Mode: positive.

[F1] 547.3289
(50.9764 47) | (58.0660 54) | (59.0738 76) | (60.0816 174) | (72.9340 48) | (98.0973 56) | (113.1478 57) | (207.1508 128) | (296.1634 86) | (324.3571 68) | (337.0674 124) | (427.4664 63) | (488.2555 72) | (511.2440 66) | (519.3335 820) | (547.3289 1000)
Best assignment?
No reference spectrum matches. No confident formula. Mass differences fit CO to 519.3335. Low-mass fragments fit 98.0973 C6H12N+, 60.0816 C3H10N+, 58.0660 C3H8N+. Retention 5.4 min.

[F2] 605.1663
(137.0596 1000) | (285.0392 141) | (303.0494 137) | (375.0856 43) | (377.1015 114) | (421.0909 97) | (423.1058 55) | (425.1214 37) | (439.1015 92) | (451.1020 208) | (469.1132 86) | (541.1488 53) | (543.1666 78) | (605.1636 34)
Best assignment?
C32H29O12+; most likely C32H28O12 as [M+H]+. No structure assigned. A better scan would help confirm this. Confidence 0.73. Retention 5.4 min.
Fragment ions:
- 605.1636 = C32H29O12+ precursor
- 543.1666 = C31H27O9+
- 541.1488 = C31H25O9+
- 469.1132 = C24H21O10+
- 451.1020 = C24H19O9+
- 439.1015 = C23H19O9+
- 423.1058 = C23H19O8+
- 421.0909 = C23H17O8+
- 377.1015 = C22H17O6+
- 375.0856 = C22H15O6+
- 303.0494 = C15H11O7+
- 285.0392 = C15H9O6+
- 137.0596 = C8H9O2+

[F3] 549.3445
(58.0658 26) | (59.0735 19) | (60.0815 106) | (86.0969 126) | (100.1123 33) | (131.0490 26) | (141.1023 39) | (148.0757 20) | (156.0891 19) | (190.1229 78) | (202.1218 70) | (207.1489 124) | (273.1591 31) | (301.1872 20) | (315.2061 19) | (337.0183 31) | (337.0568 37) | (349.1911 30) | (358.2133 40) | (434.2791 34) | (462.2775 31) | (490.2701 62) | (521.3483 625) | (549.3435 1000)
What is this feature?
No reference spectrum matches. No confident formula. Mass differences fit CO to 521.3483. Low-mass fragments fit 100.1123 C6H14N+, 86.0969 C5H12N+, 60.0815 C3H10N+. Possible markers: 86.0969 (leucine or isoleucine immonium). Retention 5.5 min.

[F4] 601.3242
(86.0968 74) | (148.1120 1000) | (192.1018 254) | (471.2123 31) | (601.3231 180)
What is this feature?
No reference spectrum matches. No confident formula. Low-mass fragments fit 148.1120 C10H14N+, 86.0968 C5H12N+. Retention 5.2 min.

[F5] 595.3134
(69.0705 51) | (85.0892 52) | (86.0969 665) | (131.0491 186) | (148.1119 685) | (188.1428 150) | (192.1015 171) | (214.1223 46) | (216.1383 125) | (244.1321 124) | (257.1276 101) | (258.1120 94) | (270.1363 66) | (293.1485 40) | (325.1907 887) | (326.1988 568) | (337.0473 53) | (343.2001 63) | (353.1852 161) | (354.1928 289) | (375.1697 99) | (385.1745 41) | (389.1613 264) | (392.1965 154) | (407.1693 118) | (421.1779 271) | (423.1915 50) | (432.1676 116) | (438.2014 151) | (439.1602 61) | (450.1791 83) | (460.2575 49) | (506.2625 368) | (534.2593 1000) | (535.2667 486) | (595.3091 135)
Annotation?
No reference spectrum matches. No confident formula. Low-mass fragments fit 148.1119 C10H14N+, 86.0969 C5H12N+, 69.0705 C5H9+. Possible markers: 86.0969 (leucine or isoleucine immonium). Retention 5.4 min.

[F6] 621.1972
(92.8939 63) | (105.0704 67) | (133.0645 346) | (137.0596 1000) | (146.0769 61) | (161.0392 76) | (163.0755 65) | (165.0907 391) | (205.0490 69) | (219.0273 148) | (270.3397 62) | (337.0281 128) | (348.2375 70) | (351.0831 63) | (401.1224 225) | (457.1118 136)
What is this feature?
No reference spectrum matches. Formula candidates: C28H38NaO12S+ (88% of fragment height). Low-mass fragments fit 105.0704 C8H9+. Retention 5.5 min.

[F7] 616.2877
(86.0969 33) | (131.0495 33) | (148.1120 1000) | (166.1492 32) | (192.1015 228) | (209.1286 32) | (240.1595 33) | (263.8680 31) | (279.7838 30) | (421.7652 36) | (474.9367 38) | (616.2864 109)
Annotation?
Best ion formula, uncertain: C28H46N3O10S+. A better scan would help confirm this. Confidence 0.62. Retention 5.5 min.
Fragment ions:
- 616.2864 = C28H46N3O10S+ precursor
- 192.1015 = C11H14NO2+
- 148.1120 = C10H14N+

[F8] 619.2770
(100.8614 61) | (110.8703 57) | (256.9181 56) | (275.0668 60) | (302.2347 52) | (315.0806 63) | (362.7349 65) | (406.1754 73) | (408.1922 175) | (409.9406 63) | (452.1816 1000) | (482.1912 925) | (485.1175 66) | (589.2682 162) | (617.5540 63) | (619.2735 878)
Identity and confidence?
C33H39N4O8+; most likely C33H38N4O8 as [M+H]+. No structure assigned. Confidence 0.74. Retention 5.2 min.
Fragment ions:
- 619.2735 = C33H39N4O8+ precursor
- 589.2682 = C32H37N4O7+
- 482.1912 = C25H28N3O7+
- 452.1816 = C24H26N3O6+
- 408.1922 = C23H26N3O4+
- 406.1754 = C23H24N3O4+
- 275.0668 = C13H11N2O5+

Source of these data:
Species: Encephalartos altensteinii
Instrument: Orbitrap Fusion
Setting: botanical garden, adult live plants
Material: stem
Title: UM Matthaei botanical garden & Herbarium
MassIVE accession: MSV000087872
